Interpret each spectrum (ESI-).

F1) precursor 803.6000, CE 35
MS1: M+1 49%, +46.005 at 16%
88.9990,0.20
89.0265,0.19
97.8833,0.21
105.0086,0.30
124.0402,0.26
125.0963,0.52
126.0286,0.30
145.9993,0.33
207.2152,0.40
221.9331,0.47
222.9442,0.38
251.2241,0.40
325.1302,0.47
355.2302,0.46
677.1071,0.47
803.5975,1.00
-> The ion is C48H83O9-. This scan alone may not settle the call. Some main peaks are unassigned, so the spectrum may be mixed. Elutes at 338 s.

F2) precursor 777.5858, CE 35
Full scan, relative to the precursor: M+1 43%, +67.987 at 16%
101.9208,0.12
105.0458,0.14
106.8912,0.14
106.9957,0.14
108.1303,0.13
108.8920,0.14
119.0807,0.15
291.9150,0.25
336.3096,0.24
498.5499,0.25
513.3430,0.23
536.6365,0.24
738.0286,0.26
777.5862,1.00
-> The ion is C46H81O9-. This scan alone may not settle the call. Some main peaks are unassigned, so the spectrum may be mixed. Elutes at 350 s.

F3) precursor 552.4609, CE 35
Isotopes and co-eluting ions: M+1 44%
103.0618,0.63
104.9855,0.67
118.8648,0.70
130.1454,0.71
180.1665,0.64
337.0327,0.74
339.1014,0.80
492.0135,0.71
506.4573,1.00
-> Losses from the precursor: CH2O2 to 506.4573. Best ion formula, uncertain: C33H62NO5-. This scan alone may not settle the call. Some main peaks are unassigned, so the spectrum may be mixed. Elutes at 354 s.

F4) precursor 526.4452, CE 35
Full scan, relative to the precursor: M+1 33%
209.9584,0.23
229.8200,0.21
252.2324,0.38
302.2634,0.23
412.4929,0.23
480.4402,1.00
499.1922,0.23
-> Losses from the precursor: CH2O2 to 480.4402. Best ion formula, uncertain: C31H60NO5-. Elutes at 340 s.

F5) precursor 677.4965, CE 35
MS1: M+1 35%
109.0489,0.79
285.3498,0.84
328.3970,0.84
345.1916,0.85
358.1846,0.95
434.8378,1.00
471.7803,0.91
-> Best ion formula, uncertain: C40H69O8-. This scan alone may not settle the call. Some main peaks are unassigned, so the spectrum may be mixed. Elutes at 338 s.

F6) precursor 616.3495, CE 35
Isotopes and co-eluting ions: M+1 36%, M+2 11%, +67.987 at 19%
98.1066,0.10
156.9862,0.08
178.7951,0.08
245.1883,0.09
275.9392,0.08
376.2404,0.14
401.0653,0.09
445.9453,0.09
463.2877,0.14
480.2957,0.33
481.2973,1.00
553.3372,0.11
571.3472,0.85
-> Formula candidates: C34H50NO9-, score 0.33; C27H55NO12P-, score 0.14; C31H54NO9S-, score 0.08. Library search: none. Elutes at 342 s.

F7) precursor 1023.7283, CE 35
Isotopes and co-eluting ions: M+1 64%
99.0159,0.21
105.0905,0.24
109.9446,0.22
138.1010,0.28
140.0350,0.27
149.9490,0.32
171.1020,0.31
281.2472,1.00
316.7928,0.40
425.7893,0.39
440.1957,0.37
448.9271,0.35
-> No confident formula. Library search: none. Elutes at 355 s.

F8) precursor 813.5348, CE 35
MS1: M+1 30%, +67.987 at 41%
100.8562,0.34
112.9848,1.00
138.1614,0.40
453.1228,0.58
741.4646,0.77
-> Best ion formula, uncertain: C41H79N2NaO10P-. Another ion of the same compound would help confirm this. Elutes at 336 s.

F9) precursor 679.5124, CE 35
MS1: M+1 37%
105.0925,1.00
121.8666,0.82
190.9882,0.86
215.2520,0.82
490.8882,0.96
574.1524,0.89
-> Best ion formula, uncertain: C40H71O8-. This scan alone may not settle the call. Some main peaks are unassigned, so the spectrum may be mixed. Elutes at 351 s.

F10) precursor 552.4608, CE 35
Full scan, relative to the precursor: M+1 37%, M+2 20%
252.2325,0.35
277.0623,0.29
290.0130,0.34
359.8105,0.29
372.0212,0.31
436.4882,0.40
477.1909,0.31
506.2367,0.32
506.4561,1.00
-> Losses from the precursor: CH2O2 to 506.4561. Best ion formula, uncertain: C33H62NO5-. Some main peaks are unassigned, so the spectrum may be mixed. Elutes at 344 s.

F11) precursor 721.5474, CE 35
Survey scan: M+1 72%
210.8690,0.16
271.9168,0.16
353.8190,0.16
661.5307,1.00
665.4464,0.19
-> Best ion formula, uncertain: C38H78N2O8P-. This scan alone may not settle the call. Elutes at 349 s.

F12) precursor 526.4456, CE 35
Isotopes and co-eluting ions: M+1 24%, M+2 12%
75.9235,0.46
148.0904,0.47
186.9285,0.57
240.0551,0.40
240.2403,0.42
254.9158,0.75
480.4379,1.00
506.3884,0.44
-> Losses from the precursor: CH2O2 to 480.4379. Best ion formula, uncertain: C31H60NO5-. Some main peaks are unassigned, so the spectrum may be mixed. Elutes at 336 s.

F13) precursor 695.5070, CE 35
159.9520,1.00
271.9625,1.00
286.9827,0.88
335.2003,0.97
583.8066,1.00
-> Reads as inorganic or metal-containing ion. Elutes at 345 s.

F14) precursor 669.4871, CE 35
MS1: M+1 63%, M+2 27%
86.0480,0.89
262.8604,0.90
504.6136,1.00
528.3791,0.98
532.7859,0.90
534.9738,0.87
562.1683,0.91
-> Best ion formula, uncertain: C38H69O9-. Another ion of the same compound would help confirm this. Some main peaks are unassigned, so the spectrum may be mixed. Elutes at 339 s.

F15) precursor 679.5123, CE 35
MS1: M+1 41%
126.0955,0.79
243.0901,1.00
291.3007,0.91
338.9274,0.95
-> Best ion formula, uncertain: C40H71O8-. This scan alone may not settle the call. Some main peaks are unassigned, so the spectrum may be mixed. Elutes at 348 s.

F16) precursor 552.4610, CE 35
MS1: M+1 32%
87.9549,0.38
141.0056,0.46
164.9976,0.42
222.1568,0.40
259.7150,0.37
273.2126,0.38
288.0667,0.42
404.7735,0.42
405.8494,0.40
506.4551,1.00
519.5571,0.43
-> Losses from the precursor: CH2O2 to 506.4551. Best ion formula, uncertain: C33H62NO5-. Some main peaks are unassigned, so the spectrum may be mixed. Elutes at 350 s.

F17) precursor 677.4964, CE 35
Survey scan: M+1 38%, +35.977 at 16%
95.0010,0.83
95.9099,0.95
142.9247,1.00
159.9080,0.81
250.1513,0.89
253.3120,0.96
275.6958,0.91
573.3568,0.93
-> Best ion formula, uncertain: C40H69O8-. This scan alone may not settle the call. Some main peaks are unassigned, so the spectrum may be mixed. Elutes at 348 s.

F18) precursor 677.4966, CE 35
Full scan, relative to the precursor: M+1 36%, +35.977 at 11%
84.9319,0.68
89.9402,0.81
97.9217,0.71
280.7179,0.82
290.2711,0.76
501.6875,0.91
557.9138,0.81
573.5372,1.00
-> Best ion formula, uncertain: C40H69O8-. This scan alone may not settle the call. Some main peaks are unassigned, so the spectrum may be mixed. Elutes at 341 s.

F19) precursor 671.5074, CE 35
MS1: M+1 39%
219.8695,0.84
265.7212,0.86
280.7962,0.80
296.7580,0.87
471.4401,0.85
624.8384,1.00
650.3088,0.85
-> Reads as inorganic or metal-containing ion. Elutes at 355 s.

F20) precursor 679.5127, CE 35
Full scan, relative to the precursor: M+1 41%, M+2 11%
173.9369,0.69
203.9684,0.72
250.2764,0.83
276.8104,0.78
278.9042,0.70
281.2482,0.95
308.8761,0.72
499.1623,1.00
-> Best ion formula, uncertain: C40H71O8-. This scan alone may not settle the call. Some main peaks are unassigned, so the spectrum may be mixed. Elutes at 335 s.

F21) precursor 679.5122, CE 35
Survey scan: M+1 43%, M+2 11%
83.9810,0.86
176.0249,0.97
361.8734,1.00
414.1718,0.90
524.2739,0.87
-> Best ion formula, uncertain: C40H71O8-. This scan alone may not settle the call. Some main peaks are unassigned, so the spectrum may be mixed. Elutes at 342 s.

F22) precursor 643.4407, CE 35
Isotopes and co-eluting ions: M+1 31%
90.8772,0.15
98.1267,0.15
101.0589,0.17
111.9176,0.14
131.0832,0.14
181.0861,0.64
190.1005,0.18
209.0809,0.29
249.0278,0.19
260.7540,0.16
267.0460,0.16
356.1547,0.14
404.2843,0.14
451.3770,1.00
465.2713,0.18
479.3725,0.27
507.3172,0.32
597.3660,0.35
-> Best ion formula, uncertain: C35H63O10-. Elutes at 352 s.

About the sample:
Organism or sample type: Homo sapiens
Mass spectrometer: Obitrap ID-X Tribrid
Material: tibial bone
Method: HILIC, negative ESI, metabolomics
Decomposition stage: Fresh
Clinical group: deceased body donor
Time: 2-10 days (fresh, pre-placement)
Study: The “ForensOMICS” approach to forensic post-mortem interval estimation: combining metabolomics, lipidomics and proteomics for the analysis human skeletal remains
